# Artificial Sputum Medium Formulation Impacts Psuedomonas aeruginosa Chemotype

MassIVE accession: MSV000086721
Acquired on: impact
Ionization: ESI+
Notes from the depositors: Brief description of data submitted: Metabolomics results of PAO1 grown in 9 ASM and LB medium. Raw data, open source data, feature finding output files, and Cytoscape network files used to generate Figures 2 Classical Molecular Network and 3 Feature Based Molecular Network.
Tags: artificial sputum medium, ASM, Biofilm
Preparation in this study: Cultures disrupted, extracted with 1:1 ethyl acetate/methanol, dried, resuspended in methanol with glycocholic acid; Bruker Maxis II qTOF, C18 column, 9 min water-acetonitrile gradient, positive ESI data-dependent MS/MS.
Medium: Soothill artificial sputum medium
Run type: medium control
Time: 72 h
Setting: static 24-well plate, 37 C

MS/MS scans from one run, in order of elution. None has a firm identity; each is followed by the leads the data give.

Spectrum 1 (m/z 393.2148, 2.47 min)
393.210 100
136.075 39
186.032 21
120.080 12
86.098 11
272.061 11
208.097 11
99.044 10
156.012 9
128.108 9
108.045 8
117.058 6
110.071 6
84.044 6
Small ions: 128.108 C7H14NO+, 120.080 C8H10N+, 110.071 C5H8N3+, 108.045 C6H6NO+, 99.044 C5H7O2+, 84.044 C4H6NO+.

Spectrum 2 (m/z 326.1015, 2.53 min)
282.075 100 C16H12NO4+ (C2H4O lost)
326.101 69 C18H16NO5+ precursor
210.054 41 C13H8NO2+ (C5H8O3 lost)
280.060 39 C16H10NO4+ (C2H6O lost)
224.070 22 C14H10NO2+ (C4H6O3 lost)
298.070 20 C16H12NO5+ (C2H4 lost)
252.065 19 C15H10NO3+ (C3H6O2 lost)
196.076 18 C13H10NO+ (C5H6O4 lost)
182.060 17 C12H8NO+ (C6H8O4 lost)
254.044 16 C14H8NO4+ (C4H8O lost)
296.094 15
283.079 14
253.071 12
129.103 10
C18H16NO5+; most likely C18H15NO5 as [M+H]+. No structure assigned. (p = 0.72)

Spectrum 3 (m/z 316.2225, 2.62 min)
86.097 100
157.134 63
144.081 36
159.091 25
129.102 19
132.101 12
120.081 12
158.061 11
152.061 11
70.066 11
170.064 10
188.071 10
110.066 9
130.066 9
Small ions: 157.134 C8H17N2O+.

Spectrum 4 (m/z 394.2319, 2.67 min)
136.076 100 C8H10NO+
120.081 50 C8H10N+
86.097 42 C5H12N+
128.108 30 C7H14NO+
235.143 27 C13H19N2O2+ (C7H13NO3 lost)
114.091 19 C6H12NO+
201.123 16 C9H17N2O3+ (C11H15NO2 lost)
273.179 16
246.076 14
230.137 13 C11H20NO4+ (C9H12N2O lost)
175.086 13 C10H11N2O+
183.113 13 C9H15N2O2+
263.103 13 C13H15N2O4+ (C7H17NO lost)
231.171 12 C11H23N2O3+ (C9H9NO2 lost)
C20H32N3O5+; most likely C20H31N3O5 as [M+H]+. No structure assigned. (p = 0.78).
Candidates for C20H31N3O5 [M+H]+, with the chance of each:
- Val-Tyr-Ile, CCC(C)C(NC(=O)C(Cc1ccc(O)cc1)NC(=O)C(N)C(C)C)C(=O)O 0.10
- Tyr-Leu-Val, CC(C)CC(NC(=O)C(N)Cc1ccc(O)cc1)C(=O)NC(C(=O)O)C(C)C 0.08
- Tyr-Val-Leu, CC(C)CC(NC(=O)C(NC(=O)C(N)Cc1ccc(O)cc1)C(C)C)C(=O)O 0.07
- Tyr-Val-Ile, CCC(C)C(NC(=O)C(NC(=O)C(N)Cc1ccc(O)cc1)C(C)C)C(=O)O 0.04
- none of these 0.71

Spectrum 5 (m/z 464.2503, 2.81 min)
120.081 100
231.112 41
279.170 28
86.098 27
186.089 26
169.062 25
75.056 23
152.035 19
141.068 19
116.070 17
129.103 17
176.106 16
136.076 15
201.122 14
Small ions: 136.076 C8H10NO+, 129.103 C6H13N2O+, 120.081 C8H10N+, 116.070 C5H10NO2+, 75.056 C2H7N2O+.

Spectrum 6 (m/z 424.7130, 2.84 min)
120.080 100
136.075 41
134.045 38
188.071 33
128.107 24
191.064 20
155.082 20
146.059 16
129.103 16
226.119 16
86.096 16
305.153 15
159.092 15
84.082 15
Small ions: 159.092 C10H11N2+, 129.103 C6H13N2O+, 128.107 C7H14NO+, 120.080 C8H10N+, 86.096 C5H12N+.

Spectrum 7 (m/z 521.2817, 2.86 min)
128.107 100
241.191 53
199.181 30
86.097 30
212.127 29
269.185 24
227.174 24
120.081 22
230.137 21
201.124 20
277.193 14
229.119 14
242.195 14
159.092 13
Small ions: 159.092 C10H11N2+, 128.107 C7H14NO+, 120.081 C8H10N+.

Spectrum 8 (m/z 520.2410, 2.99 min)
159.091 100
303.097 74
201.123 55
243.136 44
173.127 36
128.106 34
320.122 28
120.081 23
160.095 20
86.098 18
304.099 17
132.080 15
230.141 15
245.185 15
Small ions: 159.091 C10H11N2+, 120.081 C8H10N+.

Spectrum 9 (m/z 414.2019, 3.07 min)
120.081 100 C8H10N+
176.106 77 C11H14NO+
221.129 37 C12H17N2O2+ (C10H11NO3 lost)
166.086 17 C9H12NO2+
121.085 16
159.091 15 C10H11N2+
267.134 14 C13H19N2O4+ (C9H9NO lost)
186.089 12
249.125 9
127.085 8
141.101 8
136.075 7 C8H10NO+
86.097 7 C5H12N+
184.073 6
[M+H]+ of C22H27N3O5; probably Phe-Thr-Phe, CC(O)C(NC(=O)C(N)Cc1ccccc1)C(=O)NC(Cc1ccccc1)C(=O)O or a near isomer. (p = 0.70).
Candidates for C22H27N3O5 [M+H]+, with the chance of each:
- Phe-Thr-Phe, CC(O)C(NC(=O)C(N)Cc1ccccc1)C(=O)NC(Cc1ccccc1)C(=O)O 0.70
- none of these 0.30

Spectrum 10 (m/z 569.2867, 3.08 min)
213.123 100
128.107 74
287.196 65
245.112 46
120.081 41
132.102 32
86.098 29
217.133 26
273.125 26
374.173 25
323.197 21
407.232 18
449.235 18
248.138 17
Small ions: 120.081 C8H10N+.

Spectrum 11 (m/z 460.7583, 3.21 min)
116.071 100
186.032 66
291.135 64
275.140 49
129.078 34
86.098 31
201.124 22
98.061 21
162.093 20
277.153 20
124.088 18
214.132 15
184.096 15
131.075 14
Small ions: 116.071 C5H10NO2+.

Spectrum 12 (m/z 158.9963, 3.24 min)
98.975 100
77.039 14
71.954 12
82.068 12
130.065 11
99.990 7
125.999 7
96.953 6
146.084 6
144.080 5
Neutral losses: C2H4O2 to 98.975. Tentative formulas, best first: C5H4ClN2O2+, score 0.11.

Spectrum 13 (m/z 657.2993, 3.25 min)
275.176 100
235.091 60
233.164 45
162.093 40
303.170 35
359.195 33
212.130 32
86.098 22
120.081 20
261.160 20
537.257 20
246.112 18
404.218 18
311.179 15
Small ions: 120.081 C8H10N+.

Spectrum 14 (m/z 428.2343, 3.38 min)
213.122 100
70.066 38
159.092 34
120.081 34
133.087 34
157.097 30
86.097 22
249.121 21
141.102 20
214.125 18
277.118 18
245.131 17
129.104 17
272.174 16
Small ions: 159.092 C10H11N2+, 133.087 C6H13O3+, 120.081 C8H10N+, 70.066 C4H8N+.

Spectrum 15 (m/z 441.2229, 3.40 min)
162.091 100 C10H12NO+
128.107 70 C7H14NO+
120.081 41 C8H10N+
321.181 39 C17H25N2O4+ (C4H8O4 lost)
357.184 30
230.139 21 C11H20NO4+
86.098 17
279.170 16 C15H23N2O3+ (C6H10O5 lost)
134.097 14 C9H12N+
322.182 14
184.073 11
275.173 11
144.081 11 C10H10N+
198.093 10
Tentative composition C21H33N2O8+. (p = 0.68)
